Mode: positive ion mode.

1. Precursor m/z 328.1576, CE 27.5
69.0343 <69> = C4H5O+
76.0223 <25> = C2H6NS+
86.0971 <6> = C5H12N+
95.0861 <10> = C7H11+
98.9846 <37>
105.0703 <22> = C8H9+
109.0288 <17> = C6H5O2+
119.0857 <6> = C9H11+
120.0810 <22> = C8H10N+
121.1014 <100> = C9H13+
122.0273 <16> = C3H8NO2S+
123.0806 <25> = C8H11O+
151.0754 <80> = C9H11O2+
163.1119 <8> = C11H15O+
165.1275 <9> = C11H17O+
167.0526 <27> = C9H11OS+
181.0495 <54> = C9H9O4+
183.0474 <7> = C9H11O2S+
197.0995 <14> = C11H17OS+
207.1380 <14> = C13H19O2+
239.1100 <10> = C13H19O2S+
272.0950 <11> = C12H18NO4S+
Which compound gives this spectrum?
Ion formula probably C16H26NO4S+.

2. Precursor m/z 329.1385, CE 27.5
91.0549 <10> = C7H7+
93.0705 <6> = C7H9+
98.9847 <100>
103.0547 <7> = C8H7+
105.0703 <5> = C8H9+
121.0651 <17> = C8H9O+
122.0365 <6>
137.0598 <60> = C8H9O2+
149.0599 <15> = C9H9O2+
161.0598 <15> = C10H9O2+
162.0679 <6>
164.0706 <5>
174.9924 <9>
175.0755 <12> = C11H11O2+
187.0756 <5> = C12H11O2+
190.0778 <5>
191.0856 <11> = C15H11+
219.0806 <14> = C16H11O+
247.0760 <5> = C17H11O2+
251.1067 <16> = C17H15O2+
269.1172 <5> = C17H17O3+
279.1017 <10> = C18H15O3+
What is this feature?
Ion formula C19H21O5+; adduct and structure open.

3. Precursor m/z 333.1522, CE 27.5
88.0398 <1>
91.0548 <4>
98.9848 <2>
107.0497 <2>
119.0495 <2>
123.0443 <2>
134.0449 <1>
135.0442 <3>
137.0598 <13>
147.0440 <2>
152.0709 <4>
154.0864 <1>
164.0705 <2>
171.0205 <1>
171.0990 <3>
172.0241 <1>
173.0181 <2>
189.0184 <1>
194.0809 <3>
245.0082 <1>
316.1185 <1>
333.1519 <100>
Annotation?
Losses from the precursor: C6H10O5 to 171.0990. Low-mass fragments fit 154.0864 C8H12NO2+, 152.0709 C8H10NO2+, 123.0443 C7H7O2+, 107.0497 C7H7O+, 91.0548 C7H7+, 88.0398 C3H6NO2+.

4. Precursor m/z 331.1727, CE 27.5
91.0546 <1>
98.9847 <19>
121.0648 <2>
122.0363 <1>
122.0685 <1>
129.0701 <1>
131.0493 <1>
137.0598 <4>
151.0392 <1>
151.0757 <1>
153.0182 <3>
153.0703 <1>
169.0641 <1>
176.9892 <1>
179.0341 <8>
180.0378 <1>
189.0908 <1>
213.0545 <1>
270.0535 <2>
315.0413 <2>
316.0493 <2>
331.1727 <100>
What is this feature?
Formula candidates: C14H28NaO7+ 0.11. Low-mass fragments fit 137.0598 C8H9O2+, 121.0648 C8H9O+.

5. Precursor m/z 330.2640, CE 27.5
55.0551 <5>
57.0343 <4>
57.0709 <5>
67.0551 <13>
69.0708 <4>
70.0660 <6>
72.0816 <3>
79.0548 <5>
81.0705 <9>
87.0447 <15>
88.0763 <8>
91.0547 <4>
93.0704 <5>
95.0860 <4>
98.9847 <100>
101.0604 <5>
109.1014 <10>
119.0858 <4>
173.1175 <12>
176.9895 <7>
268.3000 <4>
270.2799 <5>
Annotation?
C18H36NO4+; most likely C18H32O4 as [M+NH4]+. No structure assigned. Much of the strong signal is not assigned to this ion.

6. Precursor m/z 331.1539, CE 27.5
91.0548 <31> = C7H7+
98.9847 <44>
119.0495 <18> = C8H7O+
121.0651 <16> = C8H9O+
129.0701 <16> = C10H9+
137.0598 <84> = C8H9O2+
149.0598 <16> = C9H9O2+
151.0754 <100> = C9H11O2+
153.0182 <22> = C7H5O4+
163.0756 <22> = C10H11O2+
167.0858 <17> = C13H11+
179.0339 <44> = C9H7O4+
189.0910 <32> = C12H13O2+
195.0804 <24> = C14H11O+
227.1067 <29> = C15H15O2+
255.1016 <31> = C16H15O3+
271.0238 <26>
285.1119 <19> = C17H17O4+
287.1275 <32> = C17H19O4+
299.0187 <52>
300.9978 <16>
316.0211 <35>
Identity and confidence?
C19H23O5+; most likely C19H22O5 as [M+H]+. No structure assigned.

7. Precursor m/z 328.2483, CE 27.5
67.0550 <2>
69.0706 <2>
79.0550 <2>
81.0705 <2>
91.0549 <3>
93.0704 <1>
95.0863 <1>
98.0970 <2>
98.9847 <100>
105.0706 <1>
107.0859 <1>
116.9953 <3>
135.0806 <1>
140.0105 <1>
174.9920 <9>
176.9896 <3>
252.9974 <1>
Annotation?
C18H34NO4+; most likely C18H30O4 as [M+NH4]+. No structure assigned. Much of the strong signal is not assigned to this ion.

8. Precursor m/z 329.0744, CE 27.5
91.0548 <1>
98.9847 <58>
120.0812 <2>
133.0286 <3>
149.0602 <2>
165.0550 <1>
174.9926 <4>
176.9895 <1>
197.0686 <19> = C10H10N2NaO+
198.0530 <3>
223.0847 <1>
225.0635 <3>
243.0741 <17> = C11H12N2NaO3+
267.0746 <3>
285.0846 <100> = C13H14N2NaO4+
286.0888 <6>
311.0635 <2>
329.0747 <18> = C14H14N2NaO6+ precursor
Annotation?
C14H14N2NaO6+; most likely C14H14N2O6 as [M+Na]+. No structure assigned.

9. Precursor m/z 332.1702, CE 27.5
61.0293 <4>
69.0343 <7> = C4H5O+
71.0500 <11> = C4H7O+
79.0549 <3>
81.0342 <3>
81.0707 <4> = C6H9+
85.0291 <40> = C4H5O2+
85.0653 <3>
86.0972 <9>
93.0706 <3>
97.0288 <8> = C5H5O2+
98.9847 <5>
105.0703 <12> = C8H9+
109.0290 <4>
127.0393 <6> = C6H7O3+
135.0806 <100> = C9H11O+
136.0839 <3>
145.0495 <14> = C6H9O4+
163.0605 <3>
173.1287 <7>
179.0337 <6> = C9H7O4+
180.0373 <8>
Which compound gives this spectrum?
[M+NH4]+ of C15H22O7; a weak lead is COc1ccc(CCOC2OC(CO)C(O)C(O)C2O)cc1 or something close to it. Likely class: Organooxygen compounds.
Candidates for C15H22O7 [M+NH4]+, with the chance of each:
COc1ccc(CCOC2OC(CO)C(O)C(O)C2O)cc1, p=35%
other, p=65%

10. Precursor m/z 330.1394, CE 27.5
57.0344 <13> = C3H5O+
59.0500 <3>
67.0551 <3>
69.0343 <51> = C4H5O+
73.0293 <5> = C3H5O2+
85.0291 <43> = C4H5O2+
87.0447 <40> = C4H7O2+
97.0290 <43> = C5H5O2+
98.9847 <100>
109.0287 <3>
115.0394 <63> = C5H7O3+
121.0651 <5> = C8H9O+
127.0390 <6> = C6H7O3+
133.0497 <80> = C5H9O4+
145.0498 <11> = C6H9O4+
150.0764 <5> = C5H12NO4+
163.0611 <4> = C6H11O5+
176.9894 <4>
179.0339 <10> = C9H7O4+
259.0822 <3>
277.0920 <3>
295.1037 <5> = C11H19O9+
Identity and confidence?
C11H24NO10+; most likely C11H20O10 as [M+NH4]+. No structure assigned.
Candidates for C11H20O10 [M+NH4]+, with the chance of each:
OCC1(O)COC(OCC2OC(O)C(O)C(O)C2O)C1O, p=19%
OCC1OC(OC2OCC(O)(CO)C2O)C(O)C(O)C1O, p=16%
other, p=65%

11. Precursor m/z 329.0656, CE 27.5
68.9979 <7> = C3HO2+
69.0642 <2>
98.9847 <14>
101.0238 <2> = C4H5O3+
123.0445 <2> = C7H7O2+
137.0602 <2>
147.0442 <2> = C9H7O2+
167.0341 <3> = C8H7O4+
173.0600 <8> = C11H9O2+
185.0599 <3> = C12H9O2+
201.0547 <10> = C12H9O3+
203.0340 <8> = C11H7O4+
213.0548 <6> = C13H9O3+
259.0603 <9> = C14H11O5+
269.0442 <3> = C15H9O5+
273.0749 <2>
285.0398 <4> = C15H9O6+
286.0457 <2>
301.1267 <3>
313.0342 <19> = C16H9O7+
314.0417 <10> = C16H10O7+•
329.0656 <100> = C17H13O7+ precursor
Annotation?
C17H13O7+; most likely C17H12O7 as [M+H]+. No structure assigned.

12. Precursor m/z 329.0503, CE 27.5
79.0185 <6> = C5H3O+
98.9847 <69>
121.0286 <5> = C7H5O2+
121.1013 <4>
125.0235 <3>
141.0184 <6> = C6H5O4+
143.0342 <6> = C6H7O4+
153.0184 <100> = C7H5O4+
163.0392 <8> = C9H7O3+
174.9921 <4>
177.0545 <4>
179.0338 <8> = C9H7O4+
191.0340 <15> = C10H7O4+
195.0290 <8> = C9H7O5+
207.0290 <5> = C10H7O5+
208.0368 <7>
209.0444 <8> = C10H9O5+
219.0295 <3>
236.0319 <4>
237.0390 <10> = C11H9O6+
265.0347 <6> = C12H9O7+
267.0504 <5> = C12H11O7+
What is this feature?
C13H13O10+; most likely C13H12O10 as [M+H]+. No structure assigned.

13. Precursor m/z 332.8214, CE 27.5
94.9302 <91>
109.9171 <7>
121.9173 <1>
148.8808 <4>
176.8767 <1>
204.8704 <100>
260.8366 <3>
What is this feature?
Reads as inorganic or metal-containing ion.

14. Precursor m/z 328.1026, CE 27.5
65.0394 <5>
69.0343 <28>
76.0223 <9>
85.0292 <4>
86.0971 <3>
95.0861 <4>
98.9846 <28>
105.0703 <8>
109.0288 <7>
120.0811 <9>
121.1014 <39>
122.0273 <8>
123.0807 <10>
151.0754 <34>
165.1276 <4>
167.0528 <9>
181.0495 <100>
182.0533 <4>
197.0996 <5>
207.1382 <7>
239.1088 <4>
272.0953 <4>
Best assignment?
Formula candidates: C14H18NO8+ 0.67. Under C14H18NO8+: main product ions: 181.0495 C9H9O4+, 165.1276 C11H17O+, 151.0754 C9H11O2+, 123.0807 C8H11O+, 121.1014 C9H13+, 120.0811 C8H10N+, 109.0288 C6H5O2+, 105.0703 C8H9+, 69.0343 C4H5O+, 65.0394 C5H5+.

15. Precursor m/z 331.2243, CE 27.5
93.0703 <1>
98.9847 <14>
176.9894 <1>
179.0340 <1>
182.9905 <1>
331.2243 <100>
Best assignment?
Formula candidates: C19H32NaO3+ 0.18. Low-mass fragments fit 93.0703 C7H9+.

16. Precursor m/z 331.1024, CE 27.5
68.9979 <1>
70.0659 <1>
72.0815 <4>
84.0814 <2>
86.0971 <4>
98.9847 <19>
102.0552 <1>
129.1025 <1>
147.0764 <1>
153.0184 <7> = C7H5O4+
176.9892 <1>
179.0340 <100> = C9H7O4+
180.0376 <4>
Annotation?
Ion formula probably C14H19O9+.

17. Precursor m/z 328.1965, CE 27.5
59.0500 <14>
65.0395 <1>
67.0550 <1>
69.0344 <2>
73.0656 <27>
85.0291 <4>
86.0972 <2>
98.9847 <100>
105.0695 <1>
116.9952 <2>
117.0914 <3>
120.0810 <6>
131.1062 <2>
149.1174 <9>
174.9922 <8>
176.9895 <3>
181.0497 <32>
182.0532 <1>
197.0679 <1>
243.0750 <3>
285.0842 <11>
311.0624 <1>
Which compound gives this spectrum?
Low-mass fragments fit 149.1174 C7H17O3+, 120.0810 C8H10N+.

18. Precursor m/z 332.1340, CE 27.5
65.0394 <1>
67.0551 <3>
69.0344 <6> = C4H5O+
81.0342 <2>
85.0291 <5> = C4H5O2+
86.0608 <2>
87.0446 <1>
97.0291 <2>
106.0657 <5> = C7H8N+
108.0812 <100> = C7H10N+
109.0845 <3>
123.0681 <4>
124.0760 <17> = C7H10NO+
134.0602 <9> = C8H8NO+
136.0758 <13> = C8H10NO+
152.0707 <65> = C8H10NO2+
153.0743 <2>
154.0866 <2>
170.0811 <7> = C8H12NO3+
314.1234 <37> = C14H20NO7+
315.1269 <2>
332.1342 <45> = C14H22NO8+ precursor
What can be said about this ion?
[M+H]+ of C14H21NO8; a weak lead is Pyridoxine + O-Hex, Cc1ncc(COC2OC(CO)C(O)C(O)C2O)c(CO)c1O or something close to it.
Candidates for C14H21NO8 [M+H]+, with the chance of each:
Pyridoxine + O-Hex, Cc1ncc(COC2OC(CO)C(O)C(O)C2O)c(CO)c1O, p=24%
Cc1ncc(COCC2OC(O)C(O)C(O)C2O)c(CO)c1O, p=6%
Cc1ncc(COC2(CO)OC(CO)C(O)C2O)c(CO)c1O, p=4%
other, p=66%

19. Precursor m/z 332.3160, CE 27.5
56.0504 <8> = C3H6N+
57.0708 <6> = C4H9+
58.0659 <4> = C3H8N+
60.0452 <4> = C2H6NO+
71.0864 <3>
74.0608 <7> = C3H8NO+
88.0763 <28> = C4H10NO+
91.0549 <100> = C7H7+
92.0582 <48>
98.9847 <4>
106.0657 <4>
107.0690 <2>
118.0866 <5> = C5H12NO2+
120.0811 <3>
122.0812 <4> = C4H12NO3+
181.1018 <3>
182.1046 <4>
198.1275 <5>
199.1313 <8>
284.2950 <22> = C18H38NO+
314.3053 <2>
332.3160 <63> = C19H42NO3+ precursor
What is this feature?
Ion formula probably C19H42NO3+.
Candidates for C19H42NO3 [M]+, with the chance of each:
CCCCCCCCCCCCCCC[N+](O)(CCO)CCO (in silico), p=12%
other, p=88%

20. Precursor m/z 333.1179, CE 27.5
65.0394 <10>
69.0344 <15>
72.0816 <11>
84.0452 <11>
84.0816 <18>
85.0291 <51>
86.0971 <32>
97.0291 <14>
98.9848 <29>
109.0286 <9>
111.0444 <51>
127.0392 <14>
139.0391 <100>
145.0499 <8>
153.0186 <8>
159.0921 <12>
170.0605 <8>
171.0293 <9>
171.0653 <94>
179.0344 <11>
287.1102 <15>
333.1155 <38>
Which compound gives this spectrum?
Losses from the precursor: C6H10O5 to 171.0653. Low-mass fragments fit 171.0653 C8H11O4+, 171.0293 C7H7O5+, 159.0921 C10H11N2+, 145.0499 C6H9O4+, 139.0391 C7H7O3+, 127.0392 C6H7O3+, 111.0444 C6H7O2+, 109.0286 C6H5O2+.

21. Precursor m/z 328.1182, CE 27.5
98.9847 <68>
137.0599 <50> = C8H9O2+
143.0493 <7> = C10H7O+
162.0550 <7> = C9H8NO2+
163.0630 <8> = C9H9NO2+•
164.0708 <14> = C9H10NO2+
205.0647 <11> = C15H9O+
223.0754 <9> = C15H11O2+
250.0624 <9> = C16H10O3+•
250.0869 <6> = C16H12NO2+
251.0706 <16> = C16H11O3+
265.0865 <8> = C17H13O3+
268.0970 <13> = C16H14NO3+
278.0569 <10> = C17H10O4+•
278.0821 <9> = C17H12NO3+
283.0974 <7> = C17H15O4+
285.0993 <16> = C16H15NO4+•
293.0810 <20> = C18H13O4+
300.1232 <42> = C17H18NO4+
310.1074 <11> = C18H16NO4+
311.0907 <18>
328.1180 <100> = C18H18NO5+ precursor
Best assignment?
Ion formula probably C18H18NO5+.

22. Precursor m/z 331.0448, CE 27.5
91.0548 <5>
98.9847 <11>
137.0598 <12>
145.0285 <4> = C9H5O2+
151.0755 <13>
177.0549 <6>
178.0580 <6>
189.0910 <5>
225.0183 <13>
227.1066 <4>
228.0053 <11>
253.0133 <14>
255.1019 <4>
271.0238 <24>
273.0031 <8>
283.9953 <7>
287.1279 <6>
299.0186 <50>
300.0235 <5>
300.9978 <18>
316.0215 <34> = C15H8O8+•
331.0448 <100> = C16H11O8+ precursor
What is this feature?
[M+H]+ of C16H10O8; a weak lead is 3,4'-Di-O-methylellagic acid, COc1cc2c(=O)oc3c(OC)c(O)cc4c(=O)oc(c1O)c2c34 or something close to it.
Candidates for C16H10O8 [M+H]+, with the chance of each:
3,4'-Di-O-methylellagic acid, COc1cc2c(=O)oc3c(OC)c(O)cc4c(=O)oc(c1O)c2c34, p=7%
COc1c(O)cc2c(=O)oc3c(OC)c(O)cc4c(=O)oc1c2c34, p=3%
other, p=90%

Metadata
Species named by the depositors: Persicaria chinensis
Instrument: Q Exactive
Project: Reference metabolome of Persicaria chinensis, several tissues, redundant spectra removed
